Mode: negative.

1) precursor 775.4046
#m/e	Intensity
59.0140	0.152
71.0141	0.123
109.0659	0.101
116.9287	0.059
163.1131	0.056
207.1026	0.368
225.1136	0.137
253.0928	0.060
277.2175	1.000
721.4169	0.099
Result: Low-mass fragments fit 163.1131 C11H15O-, 109.0659 C7H9O-, 71.0141 C3H3O2-, 59.0140 C2H3O2-. Energy setting: 27.5.

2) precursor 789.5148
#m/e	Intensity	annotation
57.0345	0.248	C3H5O-
97.0658	0.106	C6H9O-
125.0970	0.068	C8H13O-
207.1758	1.000	C14H23O-
208.1789	0.059
251.1656	0.313	C15H23O3-
Result: Best ion formula, uncertain: C45H73O11-. Estimated probability 0.60. Energy setting: 27.5.

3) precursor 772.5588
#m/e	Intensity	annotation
59.0138	0.751	C2H3O2-
71.0138	0.358	C3H3O2-
85.0296	0.080	C4H5O2-
89.0244	0.433	C3H5O3-
101.0244	0.198	C4H5O3-
113.0246	0.132	C5H5O3-
119.0351	0.154	C4H7O4-
179.0571	0.091	C6H11O6-
225.2228	0.188	C15H29O-
253.2178	0.044	C16H29O2-
278.2490	0.069	C18H32NO-
296.2593	0.067	C18H34NO2-
532.4745	0.271	C34H62NO3-
550.4836	0.092	C34H64NO4-
712.5382	1.000	C40H74NO9- (C2H4O2 lost)
Result: Tentatively the lipid HexCer 34:2;O3 (C40H75NO9, [M+CH3COO]-). Estimated probability 0.93. Energy setting: 27.5.

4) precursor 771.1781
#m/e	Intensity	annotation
65.0033	0.146	C4HO-
83.0140	0.087	C4H3O2-
107.0141	0.276
109.0297	0.084	C6H5O2-
123.0449	0.054	C7H7O2-
125.0246	0.145	C6H5O3-
137.0246	0.054	C7H5O3-
149.0246	0.100	C8H5O3-
151.0038	1.000
151.0399	0.168	C8H7O3-
152.0119	0.113	C7H4O4-•
166.0272	0.210	C8H6O4-•
167.0352	0.137	C8H7O4-
178.9987	0.130
187.0397	0.064	C11H7O3-
192.0066	0.054
215.0355	0.160	C12H7O4-
289.0727	0.200	C15H13O6-
301.0359	0.533	C15H9O7-
355.0687	0.100	C15H15O10-
481.0990	0.363	C21H21O13-
Result: Ion C36H35O19-, likely [M-H]- of C36H36O19; structure open. Likely class: Flavonoids. Estimated probability 0.81. Energy setting: 27.5.
Candidates for C36H36O19 [M-H]-, with the chance of each: CC1OC(OCC2OC(Oc3c(-c4ccc(O)c(O)c4)oc4cc(O)cc(O)c4c3=O)C(O)C(O)C2O)C(O)C(O)C1OC(=O)C=Cc1ccc(O)c(O)c1, p=0.20 | CC1OC(OCC2OC(Oc3c(-c4ccc(O)c(O)c4)oc4cc(O)cc(O)c4c3=O)C(O)C(O)C2O)C(OC(=O)C=Cc2ccc(O)c(O)c2)C(O)C1O, p=0.08 | CC1OC(Oc2c(-c3ccc(O)c(OC4OC(COC(=O)C=Cc5ccc(O)c(O)c5)C(O)C(O)C4O)c3)oc3cc(O)cc(O)c3c2=O)C(O)C(O)C1O, p=0.05 | none of these, p=0.67

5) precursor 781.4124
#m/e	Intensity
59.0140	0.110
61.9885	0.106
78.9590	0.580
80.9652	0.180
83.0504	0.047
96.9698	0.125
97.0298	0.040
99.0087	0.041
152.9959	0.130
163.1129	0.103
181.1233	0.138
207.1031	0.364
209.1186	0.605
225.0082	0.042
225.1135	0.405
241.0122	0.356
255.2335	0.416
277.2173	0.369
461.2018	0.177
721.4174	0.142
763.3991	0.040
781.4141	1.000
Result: Low-mass fragments fit 163.1129 C11H15O-, 99.0087 C4H3O3-, 97.0298 C5H5O2-, 83.0504 C5H7O-, 59.0140 C2H3O2-. Energy setting: 27.5.

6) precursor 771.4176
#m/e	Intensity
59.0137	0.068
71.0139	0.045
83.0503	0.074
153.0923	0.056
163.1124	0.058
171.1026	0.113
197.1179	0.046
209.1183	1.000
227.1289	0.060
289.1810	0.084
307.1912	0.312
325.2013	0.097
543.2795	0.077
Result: Low-mass fragments fit 171.1026 C9H15O3-, 83.0503 C5H7O-, 59.0137 C2H3O2-. Energy setting: 27.5.

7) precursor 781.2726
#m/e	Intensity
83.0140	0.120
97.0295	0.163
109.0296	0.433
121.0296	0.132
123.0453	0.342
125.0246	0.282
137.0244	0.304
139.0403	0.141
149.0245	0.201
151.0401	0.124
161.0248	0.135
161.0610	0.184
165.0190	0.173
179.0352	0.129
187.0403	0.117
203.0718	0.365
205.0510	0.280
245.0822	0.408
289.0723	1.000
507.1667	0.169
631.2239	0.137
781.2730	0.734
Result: Low-mass fragments fit 139.0403 C7H7O3-, 125.0246 C6H5O3-, 123.0453 C7H7O2-, 109.0296 C6H5O2-, 97.0295 C5H5O2-, 83.0140 C4H3O2-. Energy setting: 27.5.

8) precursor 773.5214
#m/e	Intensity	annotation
57.0346	0.214	C3H5O-
97.0659	0.124	C6H9O-
125.0975	0.054	C8H13O-
207.1758	1.000	C14H23O-
208.1788	0.049
251.1657	0.303	C15H23O3-
Result: Tentatively Oligomycin C, CCC1C=CC=CCC(C)C(O)C(C)C(=O)C(C)C(O)C(C)C(=O)C(C)C(O)C(C)C=CC(=O)OC2C(C)C(CC1)OC1(CCC(C)C(CC(C)O)O1)C2C or a related isomer (C45H74O10, [M-H]-). Estimated probability 0.51. Energy setting: 27.5.

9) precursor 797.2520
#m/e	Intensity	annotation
65.0033	0.172	C4HO-
83.0138	0.081	C4H3O2-
107.0140	0.290
123.0452	0.088	C7H7O2-
125.0244	0.223	C6H5O3-
133.0297	0.048	C8H5O2-
150.0323	0.195	C8H6O3-•
151.0039	1.000
151.0401	0.248	C8H7O3-
152.0117	0.157	C7H4O4-•
155.1080	0.204	C9H15O2-
175.0400	0.046	C10H7O3-
177.0193	0.045	C9H5O4-
178.9987	0.197
199.0409	0.052	C12H7O3-
199.0978	0.180	C10H15O4-
285.0409	0.543	C15H9O6-
303.0516	0.183	C15H11O7-
435.0940	0.637	C20H19O11-
Result: Best ion formula, uncertain: C36H45O20-. Estimated probability 0.59. Energy setting: 27.5.

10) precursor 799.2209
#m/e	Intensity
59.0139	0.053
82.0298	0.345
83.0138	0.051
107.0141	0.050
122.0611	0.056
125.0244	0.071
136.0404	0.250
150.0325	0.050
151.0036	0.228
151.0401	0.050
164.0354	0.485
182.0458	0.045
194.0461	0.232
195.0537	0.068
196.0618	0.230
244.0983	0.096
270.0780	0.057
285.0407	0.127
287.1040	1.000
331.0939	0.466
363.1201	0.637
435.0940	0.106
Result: Low-mass fragments fit 125.0244 C6H5O3-, 122.0611 C7H8NO-, 83.0138 C4H3O2-, 82.0298 C4H4NO-, 59.0139 C2H3O2-. Energy setting: 27.5.

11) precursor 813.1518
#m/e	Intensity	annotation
151.0034	0.111
153.0918	0.046	C9H13O2-
178.9984	0.059
243.0297	0.103	C13H7O5-
255.0298	0.259
271.0247	0.566
300.0273	1.000	C15H8O7-•
301.0350	0.340	C15H9O7-
463.0881	0.784	C21H19O12-
Result: Best ion formula, uncertain: C37H33O21-. Estimated probability 0.63. Energy setting: 27.5.

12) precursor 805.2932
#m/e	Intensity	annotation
59.0138	0.066	C2H3O2-
117.0345	0.078	C8H5O-
173.0242	0.040
175.0037	0.066
283.0616	0.051	C16H11O5-
293.0460	1.000	C17H9O5-
311.0566	0.113	C17H11O6-
413.0887	0.162	C21H17O9-
577.1573	0.409	C27H29O14-
Result: Best ion formula, uncertain: C39H49O18-. Estimated probability 0.51. Energy setting: 27.5.

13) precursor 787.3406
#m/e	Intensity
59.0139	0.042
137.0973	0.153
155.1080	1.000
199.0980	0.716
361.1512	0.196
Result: Low-mass fragments fit 155.1080 C9H15O2-, 137.0973 C9H13O-. Energy setting: 27.5.

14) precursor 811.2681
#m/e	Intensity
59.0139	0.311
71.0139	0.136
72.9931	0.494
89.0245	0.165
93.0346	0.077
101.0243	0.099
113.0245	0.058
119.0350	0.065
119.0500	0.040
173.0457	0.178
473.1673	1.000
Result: Low-mass fragments fit 119.0350 C4H7O4-, 113.0245 C5H5O3-, 101.0243 C4H5O3-, 93.0346 C6H5O-, 89.0245 C3H5O3-, 72.9931 C2HO3-, 71.0139 C3H3O2-, 59.0139 C2H3O2-. Commonly read as 89.0245 (lactate), though other structures fit. Energy setting: 27.5.

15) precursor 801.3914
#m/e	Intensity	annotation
59.0138	1.000	C2H3O2-
71.0137	0.485	C3H3O2-
85.0295	0.122	C4H5O2-
89.0243	0.530	C3H5O3-
99.0450	0.104	C5H7O2-
101.0243	0.212	C4H5O3-
113.0244	0.157	C5H5O3-
119.0348	0.201	C4H7O4-
161.0452	0.042	C6H9O5-
161.1334	0.170	C12H17-
179.0559	0.172	C6H11O6-
205.1233	0.433	C13H17O2-
249.1130	0.632	C14H17O4-
385.1863	0.056	C19H29O8-
429.1762	0.617	C20H29O10-
Result: Best ion formula, uncertain: C39H61O17-. Estimated probability 0.87. Energy setting: 27.5.

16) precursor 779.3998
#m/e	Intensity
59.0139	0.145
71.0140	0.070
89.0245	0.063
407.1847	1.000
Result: Low-mass fragments fit 89.0245 C3H5O3-, 71.0140 C3H3O2-, 59.0139 C2H3O2-. Energy setting: 27.5.

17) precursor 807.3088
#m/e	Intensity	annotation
59.0139	0.129	C2H3O2-
122.0375	0.090
149.0244	0.132	C8H5O3-
150.0323	0.846	C8H6O3-•
165.0557	1.000	C9H9O3-
180.0427	0.104	C9H8O4-•
195.0664	0.499	C10H11O4-
329.1032	0.064	C18H17O6-
341.1033	0.081	C19H17O6-
344.1270	0.091
356.1276	0.043
359.1505	0.209	C20H23O6-
371.1504	0.134	C21H23O6-
585.2352	0.369	C31H37O11-
Result: Best ion formula, uncertain: C39H51O18-. Estimated probability 0.83. Energy setting: 27.5.

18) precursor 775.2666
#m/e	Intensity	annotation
123.0451	0.264	C7H7O2-
125.0243	0.170	C6H5O3-
167.0349	1.000	C8H7O4-
193.0506	0.111	C10H9O4-
211.0612	0.074	C10H11O5-
329.0880	0.100	C14H17O9-
373.1139	0.084	C16H21O10-
Result: Best ion formula, uncertain: C34H47O20-. Estimated probability 0.86. Energy setting: 27.5.

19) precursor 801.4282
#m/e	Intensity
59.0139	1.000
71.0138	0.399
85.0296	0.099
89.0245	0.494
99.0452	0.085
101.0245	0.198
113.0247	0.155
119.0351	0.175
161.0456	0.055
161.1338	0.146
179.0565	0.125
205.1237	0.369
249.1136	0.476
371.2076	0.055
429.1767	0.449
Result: Low-mass fragments fit 161.1338 C12H17-, 161.0456 C6H9O5-, 119.0351 C4H7O4-, 113.0247 C5H5O3-, 101.0245 C4H5O3-, 99.0452 C5H7O2-, 89.0245 C3H5O3-, 85.0296 C4H5O2-, 71.0138 C3H3O2-, 59.0139 C2H3O2-. Commonly read as 113.0247 (hexuronic acid or hexose fragment), 89.0245 (lactate), though other structures fit. Energy setting: 27.5.

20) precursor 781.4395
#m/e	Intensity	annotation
59.0138	0.155	C2H3O2-
61.9884	0.100
71.0140	0.094	C3H3O2-
78.9588	0.063
79.9575	0.089
80.9652	0.278
94.9806	0.040
99.0087	0.092	C4H3O3-
181.1232	0.100	C11H17O2-
207.1033	0.302	C12H15O3-
225.0074	0.102
225.1137	0.468	C12H17O4-
243.1237	0.046	C12H19O5-
255.2340	0.048	C16H31O2-
277.2175	1.000	C18H29O2-
277.2472	0.043
721.4171	0.230	C39H61O12- (C2H4O2 lost)
763.4016	0.040
Result: Best ion formula, uncertain: C41H65O14-. Estimated probability 0.58. Energy setting: 27.5.

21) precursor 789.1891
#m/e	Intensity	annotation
65.0033	0.131	C4HO-
83.0140	0.065	C4H3O2-
93.0346	0.182	C6H5O-
107.0140	0.253
119.0502	0.085	C8H7O-
125.0244	0.136	C6H5O3-
151.0038	1.000
151.0399	0.143	C8H7O3-
152.0116	0.205	C7H4O4-•
163.0401	0.081	C9H7O3-
166.0272	0.244	C8H6O4-•
167.0351	0.110	C8H7O4-
173.0456	0.132	C7H9O5-
178.9986	0.284
191.0562	0.691	C7H11O6-
192.0065	0.071
193.0143	0.114	C9H5O5-
215.0354	0.150	C12H7O4-
301.0356	0.447	C15H9O7-
325.0571	0.102	C14H13O9-
337.0935	0.160	C16H17O8-
451.0886	0.413	C20H19O12-
Result: Best ion formula, uncertain: C36H37O20-. Estimated probability 0.59. Energy setting: 27.5.

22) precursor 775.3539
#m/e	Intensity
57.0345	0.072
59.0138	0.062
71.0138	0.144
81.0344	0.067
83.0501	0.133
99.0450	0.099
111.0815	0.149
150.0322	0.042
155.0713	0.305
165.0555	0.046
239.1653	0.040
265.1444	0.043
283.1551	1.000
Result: Low-mass fragments fit 155.0713 C8H11O3-, 111.0815 C7H11O-, 99.0450 C5H7O2-, 83.0501 C5H7O-, 81.0344 C5H5O-, 71.0138 C3H3O2-, 59.0138 C2H3O2-, 57.0345 C3H5O-. Energy setting: 27.5.

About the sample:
Organism listed for the study: Illicium henryi
Instrument: Q Exactive
Study: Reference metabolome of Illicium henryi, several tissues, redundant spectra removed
